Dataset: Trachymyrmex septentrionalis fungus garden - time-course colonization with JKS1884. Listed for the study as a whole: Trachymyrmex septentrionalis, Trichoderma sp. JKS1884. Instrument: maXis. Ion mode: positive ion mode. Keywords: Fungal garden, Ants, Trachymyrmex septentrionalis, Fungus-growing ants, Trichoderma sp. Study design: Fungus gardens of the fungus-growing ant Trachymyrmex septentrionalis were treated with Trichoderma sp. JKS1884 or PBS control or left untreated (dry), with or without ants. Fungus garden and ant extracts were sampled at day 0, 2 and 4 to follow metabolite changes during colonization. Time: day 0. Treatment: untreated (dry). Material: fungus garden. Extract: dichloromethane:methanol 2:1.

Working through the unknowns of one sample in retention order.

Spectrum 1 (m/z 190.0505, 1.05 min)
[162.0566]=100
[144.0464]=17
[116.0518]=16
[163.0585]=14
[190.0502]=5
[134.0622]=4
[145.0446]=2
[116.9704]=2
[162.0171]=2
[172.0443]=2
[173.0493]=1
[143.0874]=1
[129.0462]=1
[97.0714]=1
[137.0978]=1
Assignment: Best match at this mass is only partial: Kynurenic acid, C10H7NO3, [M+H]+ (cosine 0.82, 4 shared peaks). Formula candidates: C10H8NO3+, score 0.48. Neutral losses: CO to 162.0566, CH2O2 to 144.0464, C2H2O3 to 116.0518.

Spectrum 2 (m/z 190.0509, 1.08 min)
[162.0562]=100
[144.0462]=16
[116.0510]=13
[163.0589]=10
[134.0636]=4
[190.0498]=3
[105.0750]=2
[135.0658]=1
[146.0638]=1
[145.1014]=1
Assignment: Likely Kynurenic acid, O=C(O)c1cc(=O)c2ccccc2[nH]1 (C10H7NO3, [M+H]+). Likely class: Quinolines and derivatives. Confidence 0.80.
Annotated peaks: 116.0510: C8H6N+ | 144.0462: C9H6NO+ | 162.0562: C9H8NO2+ | 190.0498: C10H8NO3+ (precursor)
Ranked candidates for C10H7NO3 [M+H]+: Kynurenic acid, O=C(O)c1cc(=O)c2ccccc2[nH]1 (80%) | 8-hydroxy-2-quinolinecarboxylic acid, O=C(O)c1ccc2cccc(O)c2n1 (5%) | other (15%)

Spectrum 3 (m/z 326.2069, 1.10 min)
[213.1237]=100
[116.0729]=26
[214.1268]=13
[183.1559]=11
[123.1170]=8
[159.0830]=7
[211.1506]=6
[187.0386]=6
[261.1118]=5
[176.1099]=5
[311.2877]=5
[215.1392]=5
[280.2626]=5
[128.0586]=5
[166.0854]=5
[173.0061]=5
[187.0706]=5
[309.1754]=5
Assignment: Likely formula C16H27N3O4 ([M+H]+, ion C16H28N3O4+). Confidence 0.89.
Annotated peaks: 123.1170: C9H15+ | 213.1237: C10H17N2O3+ | 215.1392: C10H19N2O3+
Ranked candidates for C16H27N3O4 [M+H]+: Ile-Pro-Pro, CCC(C)C(N)C(=O)N1CCCC1C(=O)N1CCCC1C(=O)O (32%) | Leu-Pro-Pro, CC(C)CC(N)C(=O)N1CCCC1C(=O)N1CCCC1C(=O)O (30%) | other (38%)

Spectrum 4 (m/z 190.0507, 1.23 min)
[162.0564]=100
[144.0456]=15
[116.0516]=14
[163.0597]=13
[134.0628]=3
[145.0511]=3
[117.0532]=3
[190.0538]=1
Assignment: Likely Kynurenic acid, O=C(O)c1cc(=O)c2ccccc2[nH]1 (C10H7NO3, [M+H]+). Likely class: Quinolines and derivatives. Confidence 0.80.
Annotated peaks: 144.0456: C9H6NO+ | 162.0564: C9H8NO2+
Ranked candidates for C10H7NO3 [M+H]+: Kynurenic acid, O=C(O)c1cc(=O)c2ccccc2[nH]1 (80%) | 8-hydroxy-2-quinolinecarboxylic acid, O=C(O)c1ccc2cccc(O)c2n1 (5%) | other (15%)

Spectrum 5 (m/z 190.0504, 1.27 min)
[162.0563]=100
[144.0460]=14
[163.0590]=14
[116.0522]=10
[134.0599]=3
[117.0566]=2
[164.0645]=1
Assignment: Likely Kynurenic acid, O=C(O)c1cc(=O)c2ccccc2[nH]1 (C10H7NO3, [M+H]+). Confidence 0.80.
Annotated peaks: 144.0460: C9H6NO+ | 162.0563: C9H8NO2+
Ranked candidates for C10H7NO3 [M+H]+: Kynurenic acid, O=C(O)c1cc(=O)c2ccccc2[nH]1 (80%) | 8-hydroxy-2-quinolinecarboxylic acid, O=C(O)c1ccc2cccc(O)c2n1 (5%) | other (15%)

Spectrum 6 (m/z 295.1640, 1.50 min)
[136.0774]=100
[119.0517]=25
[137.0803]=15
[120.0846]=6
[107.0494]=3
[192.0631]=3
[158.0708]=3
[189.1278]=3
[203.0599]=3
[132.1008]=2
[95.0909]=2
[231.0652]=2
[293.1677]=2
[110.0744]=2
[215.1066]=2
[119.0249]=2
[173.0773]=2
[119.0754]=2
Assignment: Likely formula C15H22N2O4 ([M+H]+, ion C15H23N2O4+). Likely class: Carboxylic acids and derivatives. This scan alone may not settle the call. Confidence 0.89.
Annotated peaks: 136.0774: C8H10NO+

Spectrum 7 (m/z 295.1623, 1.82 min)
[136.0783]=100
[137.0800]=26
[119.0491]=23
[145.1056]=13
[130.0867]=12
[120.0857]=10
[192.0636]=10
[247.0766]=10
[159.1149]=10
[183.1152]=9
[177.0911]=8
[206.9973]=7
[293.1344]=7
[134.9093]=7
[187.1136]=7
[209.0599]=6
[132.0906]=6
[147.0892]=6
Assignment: Ion formula probably C15H23N2O4+. This scan alone may not settle the call. Some main peaks are unassigned, so the spectrum may be mixed.

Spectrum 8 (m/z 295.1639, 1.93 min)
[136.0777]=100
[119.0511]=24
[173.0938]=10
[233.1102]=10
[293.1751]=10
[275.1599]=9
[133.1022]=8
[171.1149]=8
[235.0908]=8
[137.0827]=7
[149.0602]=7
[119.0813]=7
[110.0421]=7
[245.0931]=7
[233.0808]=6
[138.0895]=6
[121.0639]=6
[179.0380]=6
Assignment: Ion formula C15H23N2O4+; adduct and structure open. This scan alone may not settle the call. Some main peaks are unassigned, so the spectrum may be mixed.

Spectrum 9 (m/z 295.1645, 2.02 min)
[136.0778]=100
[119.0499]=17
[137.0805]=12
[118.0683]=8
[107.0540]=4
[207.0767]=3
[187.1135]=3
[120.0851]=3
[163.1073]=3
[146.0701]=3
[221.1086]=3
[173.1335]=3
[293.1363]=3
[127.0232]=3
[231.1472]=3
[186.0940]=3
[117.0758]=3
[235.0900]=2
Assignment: Ion formula C15H23N2O4+; adduct and structure open. This scan alone may not settle the call. Some main peaks are unassigned, so the spectrum may be mixed.

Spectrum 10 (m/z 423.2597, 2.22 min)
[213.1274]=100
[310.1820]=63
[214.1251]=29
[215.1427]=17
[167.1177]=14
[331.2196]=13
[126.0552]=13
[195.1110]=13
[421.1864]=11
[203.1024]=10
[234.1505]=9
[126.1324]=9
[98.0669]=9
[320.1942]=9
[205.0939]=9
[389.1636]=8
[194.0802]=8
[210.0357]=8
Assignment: Likely formula C21H34N4O5 ([M+H]+, ion C21H35N4O5+). This scan alone may not settle the call. Confidence 0.93.
Annotated peaks: 126.0552: C6H8NO2+ | 167.1177: C9H15N2O+ | 203.1024: C8H15N2O4+ | 205.0939: C6H13N4O4+ | 214.1251: C14H16NO+ | 234.1505: C14H20NO2+ | 310.1820: C20H24NO2+
Ranked candidates for C21H34N4O5 [M+H]+: CC(C)CC(N)C(=O)N1CCCC1C(=O)N1CCCC1C(=O)N1CCCC1C(=O)O (in silico) (9%) | CCC(C)C(N)C(=O)N1CCCC1C(=O)N1CCCC1C(=O)N1CCCC1C(=O)O (in silico) (8%) | other (83%)

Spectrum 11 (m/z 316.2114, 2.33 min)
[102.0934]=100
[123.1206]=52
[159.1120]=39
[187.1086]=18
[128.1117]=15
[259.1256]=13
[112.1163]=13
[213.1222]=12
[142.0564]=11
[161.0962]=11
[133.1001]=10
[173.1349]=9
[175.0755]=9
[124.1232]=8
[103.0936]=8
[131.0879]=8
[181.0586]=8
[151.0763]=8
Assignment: Ion formula probably C16H30NO5+. The call may need more than this one scan. Some main peaks are unassigned, so the spectrum may be mixed.

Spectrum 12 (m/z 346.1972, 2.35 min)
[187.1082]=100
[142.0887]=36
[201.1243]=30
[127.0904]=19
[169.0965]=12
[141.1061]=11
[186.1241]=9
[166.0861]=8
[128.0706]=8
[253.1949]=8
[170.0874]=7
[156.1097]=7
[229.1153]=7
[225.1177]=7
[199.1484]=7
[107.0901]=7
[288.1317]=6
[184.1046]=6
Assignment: Ion formula probably C15H28N3O6+. This scan alone may not settle the call. Confidence 0.79.
Annotated peaks: 128.0706: C6H10NO2+ | 166.0861: C9H12NO2+ | 186.1241: C8H16N3O2+ | 187.1082: C8H15N2O3+ | 201.1243: C9H17N2O3+
Ranked candidates for C15H27N3O6 [M+H]+: Val-Asp-Ile, CCC(C)C(NC(=O)C(CC(=O)O)NC(=O)C(N)C(C)C)C(=O)O (7%) | Leu-Asp-Val, CC(C)CC(N)C(=O)NC(CC(=O)O)C(=O)NC(C(=O)O)C(C)C (4%) | Asp-Val-Leu, CC(C)CC(NC(=O)C(NC(=O)C(N)CC(=O)O)C(C)C)C(=O)O (3%) | other (86%)

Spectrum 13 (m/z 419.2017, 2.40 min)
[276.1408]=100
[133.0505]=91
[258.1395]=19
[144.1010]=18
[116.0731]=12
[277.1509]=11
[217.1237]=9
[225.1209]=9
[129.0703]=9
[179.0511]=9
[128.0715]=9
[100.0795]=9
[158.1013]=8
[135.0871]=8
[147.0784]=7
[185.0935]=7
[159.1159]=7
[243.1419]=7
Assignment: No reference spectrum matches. No formula scored well. Fragments with one fitting formula: 129.0703 C10H9+.

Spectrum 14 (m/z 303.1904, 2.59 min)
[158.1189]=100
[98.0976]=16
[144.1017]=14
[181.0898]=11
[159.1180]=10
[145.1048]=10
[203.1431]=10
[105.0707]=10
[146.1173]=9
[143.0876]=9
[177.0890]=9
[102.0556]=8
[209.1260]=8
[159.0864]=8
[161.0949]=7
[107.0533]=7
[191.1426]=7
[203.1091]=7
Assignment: Likely formula C14H26N2O5 ([M+H]+, ion C14H27N2O5+). This scan alone may not settle the call. Confidence 0.78.
Annotated peaks: 98.0976: C6H12N+ | 102.0556: C4H8NO2+ | 105.0707: C8H9+ | 144.1017: C7H14NO2+ | 146.1173: C7H16NO2+ | 158.1189: C8H16NO2+ | 159.1180: C12H15+ | 177.0890: C6H13N2O4+ | 203.1091: C13H15O2+

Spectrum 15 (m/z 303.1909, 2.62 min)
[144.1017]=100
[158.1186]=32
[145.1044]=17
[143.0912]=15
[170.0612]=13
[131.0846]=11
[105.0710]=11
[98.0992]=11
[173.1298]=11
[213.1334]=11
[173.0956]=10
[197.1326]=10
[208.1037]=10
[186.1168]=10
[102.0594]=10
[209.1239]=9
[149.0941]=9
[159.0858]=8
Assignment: Ion formula probably C14H27N2O5+. Confidence 0.58.
Annotated peaks: 105.0710: C8H9+ | 144.1017: C7H14NO2+ | 158.1186: C8H16NO2+ | 173.1298: C8H17N2O2+

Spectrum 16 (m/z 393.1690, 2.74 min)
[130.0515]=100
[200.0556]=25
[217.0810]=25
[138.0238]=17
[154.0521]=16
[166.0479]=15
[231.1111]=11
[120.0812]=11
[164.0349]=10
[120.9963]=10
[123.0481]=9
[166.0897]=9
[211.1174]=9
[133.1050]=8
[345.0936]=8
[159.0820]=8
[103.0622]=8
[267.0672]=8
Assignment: Likely formula C16H28N2O7S ([M+H]+, ion C16H29N2O7S+). This scan alone may not settle the call. Confidence 0.82.
Annotated peaks: 120.0812: C8H10N+ | 120.9963: C3H5O3S+ | 123.0481: C4H11O2S+ | 130.0515: C5H8NO3+ | 133.1050: C7H17S+ | 159.0820: C11H11O+ | 164.0349: C8H6NO3+ | 166.0897: C6H16NO2S+ | 200.0556: C8H10NO5+ | 267.0672: C8H15N2O6S+

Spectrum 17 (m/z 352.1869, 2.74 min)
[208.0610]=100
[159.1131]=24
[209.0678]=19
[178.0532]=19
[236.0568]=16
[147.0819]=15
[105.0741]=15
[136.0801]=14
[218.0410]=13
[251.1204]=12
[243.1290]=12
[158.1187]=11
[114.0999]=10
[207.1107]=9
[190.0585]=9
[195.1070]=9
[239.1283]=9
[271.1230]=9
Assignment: Likely formula C17H25N3O5 ([M+H]+, ion C17H26N3O5+). This scan alone may not settle the call. Confidence 0.76.
Annotated peaks: 147.0819: C10H11O+ | 158.1187: C8H16NO2+ | 159.1131: C7H15N2O2+ | 208.0610: C10H10NO4+ | 236.0568: C11H10NO5+ | 239.1283: C13H19O4+ | 251.1204: C16H15N2O+

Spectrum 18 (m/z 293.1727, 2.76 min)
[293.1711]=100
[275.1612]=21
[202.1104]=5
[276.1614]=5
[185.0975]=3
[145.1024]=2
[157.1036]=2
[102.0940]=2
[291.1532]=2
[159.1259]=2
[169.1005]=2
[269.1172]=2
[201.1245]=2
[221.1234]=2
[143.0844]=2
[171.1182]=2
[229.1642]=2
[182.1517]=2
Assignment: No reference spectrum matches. No formula scored well. Neutral losses: C3H9NO2 to 202.1104.

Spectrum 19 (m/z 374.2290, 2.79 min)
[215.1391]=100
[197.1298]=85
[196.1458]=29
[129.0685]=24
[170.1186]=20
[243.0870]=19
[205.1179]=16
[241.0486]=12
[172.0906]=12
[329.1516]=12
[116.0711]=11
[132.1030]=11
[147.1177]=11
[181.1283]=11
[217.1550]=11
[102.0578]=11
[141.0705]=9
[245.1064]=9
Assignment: Likely formula C17H31N3O6 ([M+H]+, ion C17H32N3O6+). This scan alone may not settle the call. Confidence 0.84.
Annotated peaks: 116.0711: C5H10NO2+ | 132.1030: C6H14NO2+ | 141.0705: C11H9+ | 147.1177: C11H15+ | 170.1186: C9H16NO2+ | 196.1458: C10H18N3O+ | 197.1298: C10H17N2O2+ | 215.1391: C10H19N2O3+ | 217.1550: C10H21N2O3+ | 243.0870: C11H15O6+

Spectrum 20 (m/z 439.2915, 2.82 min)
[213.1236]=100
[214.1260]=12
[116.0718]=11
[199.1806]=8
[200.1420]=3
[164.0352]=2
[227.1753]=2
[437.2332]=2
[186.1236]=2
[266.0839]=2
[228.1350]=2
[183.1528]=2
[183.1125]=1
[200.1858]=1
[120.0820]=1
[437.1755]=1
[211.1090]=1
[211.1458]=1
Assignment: [M+H]+ of C22H38N4O5; a weak lead is CCC(C)C(N)C(=O)NC(CC(C)C)C(=O)N1CCCC1C(=O)N1CCCC1C(=O)O or something close to it. Confidence 0.51.
Annotated peaks: 116.0718: C5H10NO2+ | 199.1806: C11H23N2O+ | 213.1236: C10H17N2O3+
Ranked candidates for C22H38N4O5 [M+H]+: CCC(C)C(N)C(=O)NC(CC(C)C)C(=O)N1CCCC1C(=O)N1CCCC1C(=O)O (15%) | CCC(C)C(NC(=O)C(N)CC(C)C)C(=O)N1CCCC1C(=O)N1CCCC1C(=O)O (in silico) (6%) | CC(C)CC(N)C(=O)NC(CC(C)C)C(=O)N1CCCC1C(=O)N1CCCC1C(=O)O (in silico) (5%) | CCC(C)C(N)C(=O)NC(C(=O)N1CCCC1C(=O)N1CCCC1C(=O)O)C(C)CC (in silico) (4%) | other (70%)

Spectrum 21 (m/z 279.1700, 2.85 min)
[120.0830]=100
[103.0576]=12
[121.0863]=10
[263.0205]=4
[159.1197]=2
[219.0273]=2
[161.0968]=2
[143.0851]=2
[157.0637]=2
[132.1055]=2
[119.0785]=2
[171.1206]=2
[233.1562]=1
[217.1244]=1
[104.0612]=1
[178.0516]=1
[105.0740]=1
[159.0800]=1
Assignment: Ion formula C15H23N2O3+; adduct and structure open. This scan alone may not settle the call. Some main peaks are unassigned, so the spectrum may be mixed.

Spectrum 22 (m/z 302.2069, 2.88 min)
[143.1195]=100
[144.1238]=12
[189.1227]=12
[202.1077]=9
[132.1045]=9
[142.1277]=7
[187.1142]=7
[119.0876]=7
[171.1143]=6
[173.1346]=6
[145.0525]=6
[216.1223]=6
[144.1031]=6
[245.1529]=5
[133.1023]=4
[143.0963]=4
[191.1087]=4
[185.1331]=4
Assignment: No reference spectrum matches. Formula candidates: C14H28N3O4+, score 0.11. Fragments with one fitting formula: 144.1031 C7H14NO2+.

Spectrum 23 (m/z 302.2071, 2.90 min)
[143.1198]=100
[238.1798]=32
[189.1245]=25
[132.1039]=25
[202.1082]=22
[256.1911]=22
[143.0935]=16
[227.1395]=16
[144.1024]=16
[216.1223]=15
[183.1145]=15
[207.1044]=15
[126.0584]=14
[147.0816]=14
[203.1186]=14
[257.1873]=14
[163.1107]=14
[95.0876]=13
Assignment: Ion formula probably C14H28N3O4+. The call may need more than this one scan.

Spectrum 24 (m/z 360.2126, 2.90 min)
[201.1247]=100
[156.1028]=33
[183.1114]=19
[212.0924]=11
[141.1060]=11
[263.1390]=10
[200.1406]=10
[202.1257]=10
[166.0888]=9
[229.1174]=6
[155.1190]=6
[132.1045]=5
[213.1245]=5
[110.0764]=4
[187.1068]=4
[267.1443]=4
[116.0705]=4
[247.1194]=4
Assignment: Likely formula C16H29N3O6 ([M+H]+, ion C16H30N3O6+). Confidence 0.72.
Annotated peaks: 155.1190: C8H15N2O+ | 156.1028: C8H14NO2+ | 200.1406: C9H18N3O2+ | 201.1247: C9H17N2O3+ | 212.0924: C10H14NO4+ | 213.1245: C10H17N2O3+ | 263.1390: C14H19N2O3+

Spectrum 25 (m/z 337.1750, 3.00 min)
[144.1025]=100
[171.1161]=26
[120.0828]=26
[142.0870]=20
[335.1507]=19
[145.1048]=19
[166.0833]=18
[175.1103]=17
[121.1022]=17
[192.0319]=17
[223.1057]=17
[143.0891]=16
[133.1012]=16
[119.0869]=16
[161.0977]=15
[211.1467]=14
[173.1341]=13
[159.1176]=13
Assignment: Likely formula C17H24N2O5 ([M+H]+, ion C17H25N2O5+). This scan alone may not settle the call. Confidence 0.92.
Annotated peaks: 119.0869: C9H11+ | 121.1022: C9H13+ | 133.1012: C10H13+ | 142.0870: C7H12NO2+ | 144.1025: C7H14NO2+ | 159.1176: C12H15+ | 161.0977: C11H13O+ | 173.1341: C13H17+
Ranked candidates for C17H24N2O5 [M+H]+: CC(C)CC(NC(=O)C(Cc1ccccc1)NCC(=O)O)C(=O)O (44%) | CC(C)CC(NC(=O)CNC(Cc1ccccc1)C(=O)O)C(=O)O (in silico) (4%) | other (52%)
